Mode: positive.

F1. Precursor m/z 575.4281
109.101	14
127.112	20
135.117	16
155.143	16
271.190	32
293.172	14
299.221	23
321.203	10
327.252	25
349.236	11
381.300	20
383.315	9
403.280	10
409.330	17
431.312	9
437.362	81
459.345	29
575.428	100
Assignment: Fragments with one fitting formula: 155.143 C10H19O+, 135.117 C10H15+, 127.112 C8H15O+, 109.101 C8H13+. tR 517 s.

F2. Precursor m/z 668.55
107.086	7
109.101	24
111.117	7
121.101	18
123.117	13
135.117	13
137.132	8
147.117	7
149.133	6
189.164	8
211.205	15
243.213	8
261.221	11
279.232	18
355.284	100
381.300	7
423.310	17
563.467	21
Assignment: Fragments with one fitting formula: 149.133 C11H17+, 147.117 C11H15+, 137.132 C10H17+, 135.117 C10H15+, 123.117 C9H15+, 121.101 C9H13+, 111.117 C8H15+, 109.101 C8H13+, 107.086 C8H11+. tR 518 s.

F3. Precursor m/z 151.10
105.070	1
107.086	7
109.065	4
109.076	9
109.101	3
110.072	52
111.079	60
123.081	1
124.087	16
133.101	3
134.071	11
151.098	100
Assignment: Fragments with one fitting formula: 109.076 C6H9N2+, 109.065 C7H9O+, 107.086 C8H11+. tR 518 s.

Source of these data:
Organisms in the study include: Homo sapiens, Felis catus
MS platform: qExactive
This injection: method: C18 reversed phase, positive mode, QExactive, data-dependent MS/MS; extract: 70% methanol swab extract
Data set: Fermentation Festival Samples GNPS
